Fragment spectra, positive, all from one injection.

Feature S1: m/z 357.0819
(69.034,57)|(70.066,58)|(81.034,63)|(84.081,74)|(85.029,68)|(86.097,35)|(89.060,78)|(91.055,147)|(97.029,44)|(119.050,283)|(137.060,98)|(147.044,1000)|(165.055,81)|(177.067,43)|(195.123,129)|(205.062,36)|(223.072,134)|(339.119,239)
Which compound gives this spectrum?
Best ion formula, uncertain: C15H17O10+. Energy setting: 27.5.
Peaks:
69.034: C4H5O+
81.034: C5H5O+
85.029: C4H5O2+
89.060: C4H9O2+
91.055: C7H7+
97.029: C5H5O2+
119.050: C8H7O+
137.060: C8H9O2+
147.044: C9H7O2+
165.055: C9H9O3+ (loss of C6H8O7)

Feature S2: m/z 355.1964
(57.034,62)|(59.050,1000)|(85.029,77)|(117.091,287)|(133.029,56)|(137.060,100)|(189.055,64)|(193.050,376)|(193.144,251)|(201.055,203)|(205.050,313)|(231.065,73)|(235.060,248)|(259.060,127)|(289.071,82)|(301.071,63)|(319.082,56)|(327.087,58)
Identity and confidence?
Ion C15H31O9+, likely [M+H]+ of C15H30O9; structure open. Energy setting: 27.5.
Peaks:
57.034: C3H5O+
59.050: C3H7O+
85.029: C4H5O2+
117.091: C6H13O2+
133.029: C8H5O2+
137.060: C8H9O2+
189.055: C11H9O3+ (loss of C4H22O6)
193.050: C10H9O4+ (loss of C5H22O5)
193.144: C9H21O4+ (loss of C6H10O5)

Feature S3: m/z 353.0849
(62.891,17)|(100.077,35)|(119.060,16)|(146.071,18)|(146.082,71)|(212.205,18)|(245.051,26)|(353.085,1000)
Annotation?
Low-mass fragments fit 146.082 C6H12NO3+, 146.071 C8H8N3+, 119.060 C7H7N2+. Energy setting: 27.5.

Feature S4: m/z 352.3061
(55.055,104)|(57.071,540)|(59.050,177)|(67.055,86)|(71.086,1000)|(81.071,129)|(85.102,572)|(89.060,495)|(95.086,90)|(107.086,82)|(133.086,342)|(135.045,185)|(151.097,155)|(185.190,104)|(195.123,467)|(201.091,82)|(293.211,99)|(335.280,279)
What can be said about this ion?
[M+NH4]+ of C18H38O5; a weak lead is 2-[2-[2-(2-decoxyethoxy)ethoxy]ethoxy]ethanol, CCCCCCCCCCOCCOCCOCCOCCO or something close to it. Likely class: Organooxygen compounds. Energy setting: 27.5.
Peaks:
55.055: C4H7+
57.071: C4H9+
59.050: C3H7O+
67.055: C5H7+
71.086: C5H11+
81.071: C6H9+
85.102: C6H13+
95.086: C7H11+
107.086: C8H11+
151.097: C6H15O4+
185.190: C12H25O+ (loss of C6H17NO4)
195.123: C8H19O5+ (loss of C10H23N)
335.280: C18H39O5+ (loss of NH3)

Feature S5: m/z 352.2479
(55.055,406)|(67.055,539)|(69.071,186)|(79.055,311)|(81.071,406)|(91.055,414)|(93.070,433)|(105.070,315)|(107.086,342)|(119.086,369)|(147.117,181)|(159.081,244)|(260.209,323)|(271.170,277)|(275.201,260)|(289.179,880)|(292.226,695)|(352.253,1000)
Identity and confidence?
Mass differences fit C2H4O2 to 292.226. Low-mass fragments fit 147.117 C11H15+, 119.086 C9H11+, 107.086 C8H11+, 105.070 C8H9+, 93.070 C7H9+, 91.055 C7H7+, 81.071 C6H9+, 79.055 C6H7+, 67.055 C5H7+. Often a marker: 91.055 (benzyl or tropylium); isomers are possible. Energy setting: 27.5.

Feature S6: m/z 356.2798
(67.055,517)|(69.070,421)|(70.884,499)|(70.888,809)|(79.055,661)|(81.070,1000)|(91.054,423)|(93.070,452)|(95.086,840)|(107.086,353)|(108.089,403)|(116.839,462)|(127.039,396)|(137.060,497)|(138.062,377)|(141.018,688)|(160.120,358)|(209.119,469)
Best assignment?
Best ion formula, uncertain: C20H38NO4+. Energy setting: 27.5.
Peaks:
67.055: C5H7+
69.070: C5H9+
79.055: C6H7+
81.070: C6H9+
91.054: C7H7+
93.070: C7H9+
95.086: C7H11+
107.086: C8H11+
127.039: C6H7O3+
137.060: C8H9O2+
141.018: C6H5O4+

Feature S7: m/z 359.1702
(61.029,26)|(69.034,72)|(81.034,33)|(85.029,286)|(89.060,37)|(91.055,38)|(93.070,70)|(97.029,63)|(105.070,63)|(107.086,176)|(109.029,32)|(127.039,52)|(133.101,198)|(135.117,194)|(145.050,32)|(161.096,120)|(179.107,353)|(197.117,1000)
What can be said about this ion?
[M+H]+ of C17H26O8; a weak lead is CC1(C)CC(OC2OC(CO)C(O)C(O)C2O)CC2(C)OC(=O)C=C12 or something close to it. Likely class: Organooxygen compounds. Energy setting: 27.5.
Possible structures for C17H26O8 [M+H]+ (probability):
0.61 CC1(C)CC(OC2OC(CO)C(O)C(O)C2O)CC2(C)OC(=O)C=C12
0.39 other
Peaks:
69.034: C4H5O+
85.029: C4H5O2+
93.070: C7H9+
97.029: C5H5O2+
105.070: C8H9+
107.086: C8H11+
127.039: C6H7O3+
133.101: C10H13+
135.117: C10H15+
161.096: C11H13O+ (loss of C6H14O7)
179.107: C11H15O2+ (loss of C6H12O6)
197.117: C11H17O3+ (loss of C6H10O5)

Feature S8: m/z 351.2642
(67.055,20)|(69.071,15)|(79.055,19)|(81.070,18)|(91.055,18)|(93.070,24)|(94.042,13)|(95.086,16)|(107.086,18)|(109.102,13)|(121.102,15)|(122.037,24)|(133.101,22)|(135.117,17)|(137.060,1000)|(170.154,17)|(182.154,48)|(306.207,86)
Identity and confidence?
Best ion formula, uncertain: C20H35N2O3+. Energy setting: 27.5.
Possible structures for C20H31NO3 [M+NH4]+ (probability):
0.14 N-[(4-hydroxy-3-methoxyphenyl)methyl]dodec-9-enamide, CCC=CCCCCCCCC(=O)NCc1ccc(O)c(OC)c1
0.10 N-[(4-ethoxy-3-methoxyphenyl)methyl]-8-methylnon-6-enamide, CCOc1ccc(CNC(=O)CCCCC=CC(C)C)cc1OC
0.76 other
Peaks:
137.060: C8H9O2+
182.154: C11H20NO+ (loss of C9H15NO2)
306.207: C18H28NO3+ (loss of C2H7N)
